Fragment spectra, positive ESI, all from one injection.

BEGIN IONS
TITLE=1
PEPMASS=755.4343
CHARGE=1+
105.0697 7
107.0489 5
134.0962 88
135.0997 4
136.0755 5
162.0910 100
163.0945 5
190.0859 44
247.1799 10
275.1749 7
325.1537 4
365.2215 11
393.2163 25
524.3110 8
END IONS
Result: Small ions: 134.0962 C9H12N+, 107.0489 C7H7O+, 105.0697 C8H9+. It comes off at 6.5 min.

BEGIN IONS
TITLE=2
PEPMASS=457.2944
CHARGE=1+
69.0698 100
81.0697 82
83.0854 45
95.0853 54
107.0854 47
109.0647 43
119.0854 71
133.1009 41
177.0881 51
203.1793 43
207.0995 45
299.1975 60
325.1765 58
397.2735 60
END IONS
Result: Composition C28H41O5+; not identified further. This scan alone may not settle the call. It comes off at 6.5 min.
Peak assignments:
- 397.2735 = C26H37O3+ loss of C2H4O2
- 203.1793 = C15H23+
- 133.1009 = C10H13+
- 119.0854 = C9H11+
- 109.0647 = C7H9O+
- 107.0854 = C8H11+
- 95.0853 = C7H11+
- 83.0854 = C6H11+
- 81.0697 = C6H9+
- 69.0698 = C5H9+

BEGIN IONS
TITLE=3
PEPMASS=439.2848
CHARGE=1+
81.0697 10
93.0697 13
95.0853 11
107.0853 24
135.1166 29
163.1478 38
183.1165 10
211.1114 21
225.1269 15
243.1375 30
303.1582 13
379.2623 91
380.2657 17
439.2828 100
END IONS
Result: Best ion formula, uncertain: C28H39O4+. This scan alone may not settle the call. It comes off at 6.5 min.
Peak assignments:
- 439.2828 = C28H39O4+ precursor
- 379.2623 = C26H35O2+ loss of C2H4O2
- 303.1582 = C18H23O4+
- 243.1375 = C16H19O2+
- 225.1269 = C16H17O+
- 211.1114 = C15H15O+
- 183.1165 = C14H15+
- 163.1478 = C12H19+
- 135.1166 = C10H15+
- 107.0853 = C8H11+
- 95.0853 = C7H11+
- 93.0697 = C7H9+
- 81.0697 = C6H9+

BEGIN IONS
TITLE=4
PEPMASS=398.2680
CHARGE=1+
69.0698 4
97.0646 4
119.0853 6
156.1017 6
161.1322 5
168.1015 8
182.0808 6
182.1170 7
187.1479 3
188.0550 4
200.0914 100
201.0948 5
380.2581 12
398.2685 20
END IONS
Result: Best ion formula, uncertain: C25H36NO3+. Some main peaks are unassigned, so the spectrum may be mixed. It comes off at 6.7 min.

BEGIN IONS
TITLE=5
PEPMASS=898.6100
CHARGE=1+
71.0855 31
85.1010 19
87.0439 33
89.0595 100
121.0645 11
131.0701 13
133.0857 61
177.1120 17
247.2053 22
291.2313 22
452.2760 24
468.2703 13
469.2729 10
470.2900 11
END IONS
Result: [M+NH4]+ of C45H84O16; a weak lead is CCCCCCCCCc1ccc(OCCOCCOCCOCCOCCOCCOCCOCCOCCOCCOCCOCCOCCOCCOCCO)cc1 or something close to it. It comes off at 7.0 min.
Candidates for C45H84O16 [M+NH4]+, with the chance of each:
- 0.39 CCCCCCCCCc1ccc(OCCOCCOCCOCCOCCOCCOCCOCCOCCOCCOCCOCCOCCOCCOCCO)cc1
- 0.04 CCC(C)CCC(CC)c1ccc(OCCOCCOCCOCCOCCOCCOCCOCCOCCOCCOCCOCCOCCOCCOCCO)cc1
- 0.57 other
Peak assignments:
- 470.2900 = C28H40NO5+
- 469.2729 = C32H37O3+
- 468.2703 = C25H40O8+•
- 452.2760 = C25H40O7+•
- 291.2313 = C19H31O2+
- 247.2053 = C17H27O+
- 177.1120 = C8H17O4+
- 133.0857 = C6H13O3+
- 131.0701 = C6H11O3+
- 121.0645 = C8H9O+
- 89.0595 = C4H9O2+
- 87.0439 = C4H7O2+
- 85.1010 = C6H13+
- 71.0855 = C5H11+

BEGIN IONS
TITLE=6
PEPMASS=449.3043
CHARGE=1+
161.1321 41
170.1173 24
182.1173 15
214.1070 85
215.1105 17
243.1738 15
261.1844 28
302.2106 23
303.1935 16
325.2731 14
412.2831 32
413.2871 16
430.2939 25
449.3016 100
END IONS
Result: Small ions: 170.1173 C9H16NO2+, 161.1321 C12H17+. It comes off at 7.4 min.

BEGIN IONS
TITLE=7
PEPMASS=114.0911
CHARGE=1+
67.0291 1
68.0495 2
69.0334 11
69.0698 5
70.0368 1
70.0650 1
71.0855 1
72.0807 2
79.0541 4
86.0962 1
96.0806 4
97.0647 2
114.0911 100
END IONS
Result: Likely Caprolactam, OC1=NCCCCC1 (C6H11NO, [M+H]+). It comes off at 7.7 min.
Candidates, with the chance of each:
- 0.76 Caprolactam, OC1=NCCCCC1 as [M+H]+
- 0.08 Aminocaproic acid, NCCCCCC(=O)O as [M+H-H2O]+
- 0.16 other
Peak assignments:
- 114.0911 = C6H12NO+ precursor
- 97.0647 = C6H9O+ loss of NH3
- 96.0806 = C6H10N+ loss of H2O
- 86.0962 = C5H12N+ loss of CO
- 79.0541 = C6H7+ loss of H2O + NH3
- 72.0807 = C4H10N+ loss of C2H2O
- 71.0855 = C5H11+ loss of HNCO
- 70.0650 = C4H8N+ loss of C2H4O
- 69.0698 = C5H9+ loss of CH3NO
- 69.0334 = C4H5O+ loss of C2H7N
- 68.0495 = C4H6N+ loss of C2H6O

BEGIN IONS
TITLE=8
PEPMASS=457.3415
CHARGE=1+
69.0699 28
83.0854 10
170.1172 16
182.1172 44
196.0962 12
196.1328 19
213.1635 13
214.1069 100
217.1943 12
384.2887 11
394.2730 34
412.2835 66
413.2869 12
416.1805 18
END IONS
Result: C28H45N2O3+; most likely C28H41NO3 as [M+NH4]+. No structure assigned. This scan alone may not settle the call. It comes off at 7.8 min.
Peak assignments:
- 412.2835 = C26H38NO3+ loss of C2H7N
- 394.2730 = C26H36NO2+ loss of C2H9NO
- 384.2887 = C25H38NO2+ loss of C3H7NO
- 217.1943 = C16H25+
- 213.1635 = C16H21+
- 196.1328 = C11H18NO2+
- 196.0962 = C10H14NO3+
- 182.1172 = C10H16NO2+
- 170.1172 = C9H16NO2+
- 83.0854 = C6H11+
- 69.0699 = C5H9+

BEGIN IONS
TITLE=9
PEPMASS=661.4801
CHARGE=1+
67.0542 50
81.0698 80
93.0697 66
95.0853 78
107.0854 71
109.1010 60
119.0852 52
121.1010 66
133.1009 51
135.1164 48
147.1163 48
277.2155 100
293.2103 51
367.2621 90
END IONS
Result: Tentative formulas, best first: C43H65O5+ 0.55. The first would be C43H64O5 as [M+H]+. Assuming C43H65O5+: assigned ions: 367.2621 C25H35O2+, 293.2103 C18H29O3+, 277.2155 C18H29O2+, 147.1163 C11H15+, 135.1164 C10H15+, 133.1009 C10H13+, 121.1010 C9H13+, 119.0852 C9H11+, 109.1010 C8H13+, 107.0854 C8H11+, 95.0853 C7H11+, 93.0697 C7H9+, 81.0698 C6H9+, 67.0542 C5H7+. It comes off at 7.8 min.

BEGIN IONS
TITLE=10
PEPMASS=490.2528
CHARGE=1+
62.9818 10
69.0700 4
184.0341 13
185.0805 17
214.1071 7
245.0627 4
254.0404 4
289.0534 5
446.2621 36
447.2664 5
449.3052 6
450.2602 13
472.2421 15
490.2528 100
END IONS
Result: Losses from the precursor: H2O to 472.2421, CO2 to 446.2621. Tentative formulas, best first: C21H42NNaO8P+ 0.76. The first would be C21H42NO8P as [M+Na]+. Assuming C21H42NNaO8P+: fragments: 472.2421 C21H40NNaO7P+, 450.2602 C21H41NO7P+, 446.2621 C20H42NNaO6P+, 254.0404 C5H14NNaO7P+, 214.1071 C10H16NO4+, 185.0805 C9H13O4+, 69.0700 C5H9+. It comes off at 7.8 min.

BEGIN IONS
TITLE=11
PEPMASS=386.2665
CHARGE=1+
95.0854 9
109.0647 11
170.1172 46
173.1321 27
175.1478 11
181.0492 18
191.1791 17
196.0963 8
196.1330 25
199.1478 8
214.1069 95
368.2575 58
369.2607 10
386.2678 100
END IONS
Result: C24H36NO3+; most likely C24H35NO3 as [M+H]+. No structure assigned. It comes off at 8.0 min.
Peak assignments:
- 386.2678 = C24H36NO3+ precursor
- 368.2575 = C24H34NO2+ loss of H2O
- 199.1478 = C15H19+
- 196.1330 = C11H18NO2+
- 196.0963 = C10H14NO3+
- 191.1791 = C14H23+
- 175.1478 = C13H19+
- 173.1321 = C13H17+
- 170.1172 = C9H16NO2+
- 109.0647 = C7H9O+
- 95.0854 = C7H11+

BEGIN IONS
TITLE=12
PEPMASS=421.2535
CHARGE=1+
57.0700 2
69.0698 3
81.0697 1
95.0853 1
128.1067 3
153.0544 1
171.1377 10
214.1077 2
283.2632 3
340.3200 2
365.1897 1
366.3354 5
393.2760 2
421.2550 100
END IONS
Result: Small ions: 171.1377 C10H19O2+, 153.0544 C8H9O3+, 128.1067 C7H14NO+, 95.0853 C7H11+, 81.0697 C6H9+, 69.0698 C5H9+, 57.0700 C4H9+. It comes off at 8.1 min.

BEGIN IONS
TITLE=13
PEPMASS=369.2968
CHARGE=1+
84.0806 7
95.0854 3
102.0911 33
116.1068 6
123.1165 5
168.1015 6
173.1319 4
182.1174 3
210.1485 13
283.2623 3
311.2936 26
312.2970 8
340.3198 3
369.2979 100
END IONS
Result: Small ions: 123.1165 C9H15+, 116.1068 C6H14NO+, 102.0911 C5H12NO+, 95.0854 C7H11+, 84.0806 C5H10N+. Possible markers: 84.0806 (lysine or pipecolate immonium). It comes off at 8.1 min.

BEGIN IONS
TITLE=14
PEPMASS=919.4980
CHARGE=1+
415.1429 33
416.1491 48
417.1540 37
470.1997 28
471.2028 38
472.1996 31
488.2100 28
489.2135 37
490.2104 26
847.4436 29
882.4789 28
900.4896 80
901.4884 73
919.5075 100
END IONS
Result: Losses from the precursor: H2O to 901.4884. It comes off at 8.3 min.

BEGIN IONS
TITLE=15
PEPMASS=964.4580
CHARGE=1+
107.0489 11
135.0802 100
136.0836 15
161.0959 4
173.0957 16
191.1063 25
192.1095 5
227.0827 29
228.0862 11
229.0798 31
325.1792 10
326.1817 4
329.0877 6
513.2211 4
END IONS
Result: Small ions: 135.0802 C9H11O+, 107.0489 C7H7O+. It comes off at 8.3 min.

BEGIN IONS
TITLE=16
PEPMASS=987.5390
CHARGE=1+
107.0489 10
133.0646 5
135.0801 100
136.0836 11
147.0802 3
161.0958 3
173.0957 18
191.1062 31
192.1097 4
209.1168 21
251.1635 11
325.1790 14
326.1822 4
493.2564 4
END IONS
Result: Best ion formula, uncertain: C60H76NO11+. What was isolated is the M+1 isotope of that ion. It comes off at 8.4 min.

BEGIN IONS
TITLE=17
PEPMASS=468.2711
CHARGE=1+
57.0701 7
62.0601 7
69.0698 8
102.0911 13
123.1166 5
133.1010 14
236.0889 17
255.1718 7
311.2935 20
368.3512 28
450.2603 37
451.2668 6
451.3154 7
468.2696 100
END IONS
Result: C26H39NNaO5+; most likely C26H39NO5 as [M+Na]+. No structure assigned. Another ion of the same compound would help confirm this. It comes off at 8.6 min.
Peak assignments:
- 468.2696 = C26H39NNaO5+ precursor
- 451.2668 = C26H38NNaO4+•
- 450.2603 = C26H37NNaO4+ loss of H2O
- 255.1718 = C16H24NaO+
- 236.0889 = C10H15NNaO4+
- 133.1010 = C10H13+
- 123.1166 = C9H15+
- 102.0911 = C5H12NO+
- 69.0698 = C5H9+
- 62.0601 = C2H8NO+
- 57.0701 = C4H9+

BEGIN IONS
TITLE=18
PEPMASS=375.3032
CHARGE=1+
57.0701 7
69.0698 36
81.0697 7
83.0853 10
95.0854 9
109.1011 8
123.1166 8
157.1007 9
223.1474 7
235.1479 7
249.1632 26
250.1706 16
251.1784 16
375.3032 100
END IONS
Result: Composition C28H39+; not identified further. This scan alone may not settle the call. It comes off at 8.7 min.
Peak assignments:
- 375.3032 = C28H39+ precursor
- 251.1784 = C19H23+
- 250.1706 = C19H22+•
- 249.1632 = C19H21+
- 235.1479 = C18H19+
- 223.1474 = C17H19+
- 157.1007 = C12H13+
- 123.1166 = C9H15+
- 109.1011 = C8H13+
- 95.0854 = C7H11+
- 83.0853 = C6H11+
- 81.0697 = C6H9+
- 69.0698 = C5H9+
- 57.0701 = C4H9+

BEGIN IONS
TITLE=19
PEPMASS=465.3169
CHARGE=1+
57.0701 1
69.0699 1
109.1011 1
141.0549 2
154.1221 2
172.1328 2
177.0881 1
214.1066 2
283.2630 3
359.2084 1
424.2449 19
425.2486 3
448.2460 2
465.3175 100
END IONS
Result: Small ions: 172.1328 C9H18NO2+, 154.1221 C9H16NO+, 141.0549 C7H9O3+, 109.1011 C8H13+, 69.0699 C5H9+. It comes off at 9.0 min.

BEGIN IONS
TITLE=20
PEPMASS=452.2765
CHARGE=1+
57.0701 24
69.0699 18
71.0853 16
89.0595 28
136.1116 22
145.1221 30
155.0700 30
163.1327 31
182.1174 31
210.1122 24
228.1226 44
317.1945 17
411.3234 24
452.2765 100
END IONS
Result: [M+Na]+ of C26H39NO4; a weak lead is Antibiotic PF 1052, CCC(C)C1C(=O)C(=C(O)C2C3C(C)CC(C)CC3C=CC2C2(C)OC2C)C(=O)N1C or something close to it. This scan alone may not settle the call. It comes off at 9.3 min.
Candidates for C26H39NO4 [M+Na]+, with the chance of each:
- 0.36 Antibiotic PF 1052, CCC(C)C1C(=O)C(=C(O)C2C3C(C)CC(C)CC3C=CC2C2(C)OC2C)C(=O)N1C
- 0.04 CC1=CC2CC(C)CC(C)C2C(C(=O)C2=C(O)C(C(C)C)N(C)C2=O)C1C1(C)OC1C
- 0.03 C=C(C(C)O)C1C=CC2CC(C)CC(C)C2C1C(O)=C1C(=O)C(C(C)CC)N(C)C1=O
- 0.57 other
Peak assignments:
- 452.2765 = C26H39NNaO4+ precursor
- 317.1945 = C17H28NNaO3+•
- 228.1226 = C11H18NO4+
- 210.1122 = C11H16NO3+
- 182.1174 = C10H16NO2+
- 163.1327 = C8H19O3+
- 155.0700 = C8H11O3+
- 145.1221 = C8H17O2+
- 136.1116 = C9H14N+
- 71.0853 = C5H11+
- 69.0699 = C5H9+
- 57.0701 = C4H9+

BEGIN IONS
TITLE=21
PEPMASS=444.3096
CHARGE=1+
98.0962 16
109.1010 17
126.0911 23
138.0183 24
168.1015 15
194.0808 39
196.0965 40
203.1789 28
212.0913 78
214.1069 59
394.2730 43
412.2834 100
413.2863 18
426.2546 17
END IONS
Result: C27H42NO4+; most likely C27H41NO4 as [M+H]+. No structure assigned. It comes off at 9.3 min.
Peak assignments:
- 412.2834 = C26H38NO3+ loss of CH4O
- 394.2730 = C26H36NO2+ loss of CH6O2
- 214.1069 = C10H16NO4+
- 212.0913 = C10H14NO4+
- 203.1789 = C15H23+
- 196.0965 = C10H14NO3+
- 194.0808 = C10H12NO3+
- 168.1015 = C9H14NO2+
- 138.0183 = C6H4NO3+
- 126.0911 = C7H12NO+
- 109.1010 = C8H13+
- 98.0962 = C6H12N+

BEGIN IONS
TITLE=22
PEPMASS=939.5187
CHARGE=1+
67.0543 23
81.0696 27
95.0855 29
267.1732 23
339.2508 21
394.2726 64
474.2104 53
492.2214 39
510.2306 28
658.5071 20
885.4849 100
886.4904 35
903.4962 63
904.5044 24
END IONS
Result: Losses from the precursor: 2 H2O to 903.4962, 3 H2O to 885.4849. Small ions: 95.0855 C7H11+, 81.0696 C6H9+, 67.0543 C5H7+. It comes off at 9.6 min.

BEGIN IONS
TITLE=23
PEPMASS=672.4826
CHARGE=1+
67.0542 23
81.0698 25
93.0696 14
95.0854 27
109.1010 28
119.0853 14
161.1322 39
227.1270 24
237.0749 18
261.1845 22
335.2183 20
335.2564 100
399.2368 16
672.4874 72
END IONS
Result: Small ions: 161.1322 C12H17+, 119.0853 C9H11+, 109.1010 C8H13+, 95.0854 C7H11+, 93.0696 C7H9+, 81.0698 C6H9+, 67.0542 C5H7+. It comes off at 9.6 min.

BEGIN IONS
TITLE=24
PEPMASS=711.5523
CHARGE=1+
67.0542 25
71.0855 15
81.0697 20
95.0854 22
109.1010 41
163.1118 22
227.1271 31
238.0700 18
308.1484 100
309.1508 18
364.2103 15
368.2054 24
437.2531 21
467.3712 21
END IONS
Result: C40H75N2O8+; most likely C40H71NO8 as [M+NH4]+. No structure assigned. This scan alone may not settle the call. It comes off at 9.7 min.
Peak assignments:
- 467.3712 = C28H51O5+
- 368.2054 = C19H30NO6+
- 364.2103 = C20H30NO5+
- 308.1484 = C16H22NO5+
- 238.0700 = C11H12NO5+
- 227.1271 = C12H19O4+
- 163.1118 = C11H15O+
- 109.1010 = C8H13+
- 95.0854 = C7H11+
- 81.0697 = C6H9+
- 71.0855 = C5H11+
- 67.0542 = C5H7+

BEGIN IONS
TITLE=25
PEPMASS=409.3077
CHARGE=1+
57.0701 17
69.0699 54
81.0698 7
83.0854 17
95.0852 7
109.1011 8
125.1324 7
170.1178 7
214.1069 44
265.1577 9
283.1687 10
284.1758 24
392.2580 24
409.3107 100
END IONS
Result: Best ion formula, uncertain: C28H41O2+. It comes off at 9.8 min.
Peak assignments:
- 409.3107 = C28H41O2+ precursor
- 284.1758 = C19H24O2+•
- 283.1687 = C19H23O2+
- 265.1577 = C19H21O+
- 125.1324 = C9H17+
- 109.1011 = C8H13+
- 95.0852 = C7H11+
- 83.0854 = C6H11+
- 81.0698 = C6H9+
- 69.0699 = C5H9+
- 57.0701 = C4H9+

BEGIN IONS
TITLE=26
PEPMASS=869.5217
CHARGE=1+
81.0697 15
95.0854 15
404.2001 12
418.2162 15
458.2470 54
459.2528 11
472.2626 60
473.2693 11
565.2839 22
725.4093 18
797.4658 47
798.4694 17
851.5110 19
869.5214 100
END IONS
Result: Losses from the precursor: H2O to 851.5110. Small ions: 95.0854 C7H11+, 81.0697 C6H9+. It comes off at 10.1 min.

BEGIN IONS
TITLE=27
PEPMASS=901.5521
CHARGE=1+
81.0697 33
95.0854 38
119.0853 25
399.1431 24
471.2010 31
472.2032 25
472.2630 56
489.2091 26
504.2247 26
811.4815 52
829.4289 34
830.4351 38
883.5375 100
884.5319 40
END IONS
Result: Small ions: 119.0853 C9H11+, 95.0854 C7H11+, 81.0697 C6H9+. It comes off at 10.4 min.

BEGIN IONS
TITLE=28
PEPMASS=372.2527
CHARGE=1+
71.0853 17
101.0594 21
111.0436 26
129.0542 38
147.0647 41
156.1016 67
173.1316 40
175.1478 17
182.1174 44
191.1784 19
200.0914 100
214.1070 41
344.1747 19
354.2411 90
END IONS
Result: Losses from the precursor: H2O to 354.2411. Small ions: 173.1316 C13H17+, 156.1016 C8H14NO2+, 129.0542 C6H9O3+, 111.0436 C6H7O2+, 101.0594 C5H9O2+, 71.0853 C5H11+. It comes off at 10.6 min.

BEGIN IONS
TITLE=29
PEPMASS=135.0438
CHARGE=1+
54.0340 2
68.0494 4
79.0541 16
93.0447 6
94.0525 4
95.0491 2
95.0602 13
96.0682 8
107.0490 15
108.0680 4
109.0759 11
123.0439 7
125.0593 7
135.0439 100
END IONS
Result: Composition C8H7O2+; not identified further. It comes off at 10.6 min.

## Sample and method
Species: Alternaria
Instrument: Q Exactive
Extract: ethyl acetate
Material: fungal culture extract
Method: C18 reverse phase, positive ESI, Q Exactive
Time: 3 weeks
Project: Chemical and Genetic Fungal Diversity
MassIVE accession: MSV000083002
